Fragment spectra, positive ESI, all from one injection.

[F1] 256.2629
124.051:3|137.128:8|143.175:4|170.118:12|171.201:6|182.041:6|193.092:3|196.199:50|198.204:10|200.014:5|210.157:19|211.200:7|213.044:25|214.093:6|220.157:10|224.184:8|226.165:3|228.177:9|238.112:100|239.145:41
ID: Tentative composition C16H34NO+. Observed at 83.0 min.

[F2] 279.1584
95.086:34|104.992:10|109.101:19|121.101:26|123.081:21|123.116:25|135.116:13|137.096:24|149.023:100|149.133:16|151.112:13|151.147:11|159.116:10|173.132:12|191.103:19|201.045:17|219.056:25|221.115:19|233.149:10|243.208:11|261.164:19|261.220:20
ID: Ion C16H23O4+, likely [M+H]+ of C16H22O4; structure open. Class: Benzene and substituted derivatives. Estimated probability 0.84. Observed at 83.1 min.
Peak formulas, by exact mass: 95.086 = C7H11+; 109.101 = C8H13+; 121.101 = C9H13+; 123.081 = C8H11O+; 123.116 = C9H15+; 135.116 = C10H15+; 137.096 = C9H13O+; 149.023 = C8H5O3+; 149.133 = C11H17+; 151.112 = C10H15O+; 159.116 = C12H15+; 173.132 = C13H17+

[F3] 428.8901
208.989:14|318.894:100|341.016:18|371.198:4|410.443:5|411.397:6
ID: The ion is C9H16Cl6O4P+. A better scan would help confirm this. Some main peaks are unassigned, so the spectrum may be mixed. Observed at 83.1 min.

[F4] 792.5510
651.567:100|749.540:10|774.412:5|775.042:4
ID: Tentative composition C45H79NO8P+. A better scan would help confirm this. Estimated probability 0.70. Observed at 83.2 min.
Peak formulas, by exact mass: 651.567 = C44H75O3+

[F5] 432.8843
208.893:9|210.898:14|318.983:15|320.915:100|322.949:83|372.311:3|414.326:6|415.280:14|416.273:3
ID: Likely inorganic or metal-containing ion. A better scan would help confirm this. Estimated probability 0.78. Observed at 83.2 min.

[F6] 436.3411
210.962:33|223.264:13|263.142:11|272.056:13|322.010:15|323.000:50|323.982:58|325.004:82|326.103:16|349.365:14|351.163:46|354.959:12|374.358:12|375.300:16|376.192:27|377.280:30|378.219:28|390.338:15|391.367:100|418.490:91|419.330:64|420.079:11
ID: Tentative composition C26H46NO4+. Some main peaks are unassigned, so the spectrum may be mixed. Observed at 83.2 min.

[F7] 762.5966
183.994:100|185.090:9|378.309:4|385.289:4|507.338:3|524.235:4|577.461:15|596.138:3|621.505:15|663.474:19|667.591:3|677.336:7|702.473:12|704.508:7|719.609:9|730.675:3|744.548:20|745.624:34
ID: Tentative composition C42H85NO8P+. Observed at 83.2 min.

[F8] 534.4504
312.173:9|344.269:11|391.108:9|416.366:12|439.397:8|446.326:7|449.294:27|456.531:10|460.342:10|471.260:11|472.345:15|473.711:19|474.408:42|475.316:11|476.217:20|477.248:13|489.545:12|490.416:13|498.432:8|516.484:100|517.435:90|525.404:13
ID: Tentative composition C33H60NO4+. A better scan would help confirm this. Observed at 83.3 min.

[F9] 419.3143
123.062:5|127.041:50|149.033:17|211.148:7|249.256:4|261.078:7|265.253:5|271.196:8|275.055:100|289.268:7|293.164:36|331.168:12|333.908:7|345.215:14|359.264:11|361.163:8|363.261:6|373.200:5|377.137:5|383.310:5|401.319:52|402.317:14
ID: Tentative composition C26H43O4+. Some main peaks are unassigned, so the spectrum may be mixed. Observed at 83.3 min.

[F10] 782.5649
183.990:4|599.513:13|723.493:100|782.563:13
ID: Tentative composition C42H82NNaO8P+. Class: Glycerophospholipids. Estimated probability 0.70. Observed at 83.4 min.
Peak formulas, by exact mass: 723.493 = C39H73NaO8P+; 782.563 = C42H82NNaO8P+ precursor

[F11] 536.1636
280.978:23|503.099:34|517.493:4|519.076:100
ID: Likely siloxane background ion. A better scan would help confirm this. Estimated probability 0.93. Observed at 83.4 min.

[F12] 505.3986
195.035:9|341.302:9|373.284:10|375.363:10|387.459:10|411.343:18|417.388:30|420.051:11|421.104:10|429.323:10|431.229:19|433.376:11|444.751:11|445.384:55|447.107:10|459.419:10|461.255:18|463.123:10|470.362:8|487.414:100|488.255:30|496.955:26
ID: Tentative composition C30H53N2O4+. A better scan would help confirm this. Observed at 83.4 min.

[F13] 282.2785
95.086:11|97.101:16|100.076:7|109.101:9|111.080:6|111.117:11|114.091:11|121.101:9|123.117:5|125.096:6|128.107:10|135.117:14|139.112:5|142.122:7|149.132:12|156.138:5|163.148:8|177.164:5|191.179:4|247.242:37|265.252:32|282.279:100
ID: Tentatively the lipid FA 18:1 amide (C18H35NO, [M+H]+). Estimated probability 0.53. Observed at 83.5 min.
Peak formulas, by exact mass: 95.086 = C7H11+; 97.101 = C7H13+; 100.076 = C5H10NO+; 109.101 = C8H13+; 111.080 = C7H11O+; 111.117 = C8H15+; 114.091 = C6H12NO+; 121.101 = C9H13+; 123.117 = C9H15+; 125.096 = C8H13O+; 128.107 = C7H14NO+; 135.117 = C10H15+; 139.112 = C9H15O+; 142.122 = C8H16NO+; 149.132 = C11H17+; 156.138 = C9H18NO+; 247.242 = C18H31+; 265.252 = C18H33O+; 282.279 = C18H36NO+ precursor

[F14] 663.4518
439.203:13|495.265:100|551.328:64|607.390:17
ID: [M+H]+ of C42H63O4P, probably Tris(2,4-di-tert-butylphenyl)phosphate, CC(C)(C)c1ccc(OP(=O)(Oc2ccc(C(C)(C)C)cc2C(C)(C)C)Oc2ccc(C(C)(C)C)cc2C(C)(C)C)c(C(C)(C)C)c1. Estimated probability 0.80. Observed at 83.5 min.
Ranked candidates for C42H63O4P [M+H]+: Tris(2,4-di-tert-butylphenyl)phosphate, CC(C)(C)c1ccc(OP(=O)(Oc2ccc(C(C)(C)C)cc2C(C)(C)C)Oc2ccc(C(C)(C)C)cc2C(C)(C)C)c(C(C)(C)C)c1 (0.80); tris(3,5-ditert-butylphenyl) phosphate, CC(C)(C)c1cc(OP(=O)(Oc2cc(C(C)(C)C)cc(C(C)(C)C)c2)Oc2cc(C(C)(C)C)cc(C(C)(C)C)c2)cc(C(C)(C)C)c1 (0.04); not listed (0.16)
Peak formulas, by exact mass: 439.203 = C26H32O4P+; 495.265 = C30H40O4P+; 551.328 = C34H48O4P+; 607.390 = C38H56O4P+

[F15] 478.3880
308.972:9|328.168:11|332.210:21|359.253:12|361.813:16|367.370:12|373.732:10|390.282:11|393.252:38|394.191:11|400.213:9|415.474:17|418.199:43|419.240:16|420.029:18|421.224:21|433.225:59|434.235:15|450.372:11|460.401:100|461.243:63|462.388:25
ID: Tentative composition C29H52NO4+. Observed at 83.6 min.

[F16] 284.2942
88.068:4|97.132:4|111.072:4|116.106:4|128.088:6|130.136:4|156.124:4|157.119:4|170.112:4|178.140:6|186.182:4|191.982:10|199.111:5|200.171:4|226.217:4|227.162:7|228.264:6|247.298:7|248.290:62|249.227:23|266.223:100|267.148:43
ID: Tentative composition C18H38NO+. Observed at 83.7 min.

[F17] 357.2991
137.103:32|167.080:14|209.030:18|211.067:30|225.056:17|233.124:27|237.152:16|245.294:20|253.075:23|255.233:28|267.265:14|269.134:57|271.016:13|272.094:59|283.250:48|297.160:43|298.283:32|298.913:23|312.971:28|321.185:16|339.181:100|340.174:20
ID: Tentative composition C21H41O4+. A better scan would help confirm this. Observed at 83.7 min.

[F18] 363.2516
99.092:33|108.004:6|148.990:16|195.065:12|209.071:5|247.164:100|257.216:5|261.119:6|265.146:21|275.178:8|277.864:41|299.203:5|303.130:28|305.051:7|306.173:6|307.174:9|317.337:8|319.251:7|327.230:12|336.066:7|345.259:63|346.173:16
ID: Tentative composition C22H35O4+. Some main peaks are unassigned, so the spectrum may be mixed. Observed at 83.7 min.

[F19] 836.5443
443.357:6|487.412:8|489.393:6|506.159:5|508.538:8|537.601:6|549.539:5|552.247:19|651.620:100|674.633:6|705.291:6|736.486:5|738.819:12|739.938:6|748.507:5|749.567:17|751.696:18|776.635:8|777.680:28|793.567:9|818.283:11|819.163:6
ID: Tentative composition C46H79NO10P+. A better scan would help confirm this. Observed at 83.8 min.

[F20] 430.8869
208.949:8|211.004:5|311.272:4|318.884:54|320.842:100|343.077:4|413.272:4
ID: Likely inorganic or metal-containing ion. Estimated probability 0.80. Observed at 83.8 min.

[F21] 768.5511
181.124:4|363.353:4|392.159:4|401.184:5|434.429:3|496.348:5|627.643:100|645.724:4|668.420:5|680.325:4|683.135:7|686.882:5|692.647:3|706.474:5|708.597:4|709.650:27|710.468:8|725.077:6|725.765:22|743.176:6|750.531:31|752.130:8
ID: Tentative composition C43H79NO8P+. A better scan would help confirm this. Observed at 83.9 min.

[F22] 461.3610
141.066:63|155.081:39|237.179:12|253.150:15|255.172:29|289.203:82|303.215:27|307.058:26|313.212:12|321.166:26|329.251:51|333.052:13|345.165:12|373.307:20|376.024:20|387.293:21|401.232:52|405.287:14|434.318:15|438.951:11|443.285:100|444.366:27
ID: Tentative composition C29H49O4+. A better scan would help confirm this. Some main peaks are unassigned, so the spectrum may be mixed. Observed at 84.0 min.

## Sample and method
Species: Mus musculus
Mass spectrometer: LTQ Orbitrap Velos
Extract: MPLEx chloroform/methanol, lipid phase
Material: brain cortex
Treatment: West Nile virus E218A mutant
Method: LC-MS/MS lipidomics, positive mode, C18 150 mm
Time: 1 days
Strain: C57BL/6J
Dataset: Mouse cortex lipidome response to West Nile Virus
Keywords: omics, lipidomics, WNV
MassIVE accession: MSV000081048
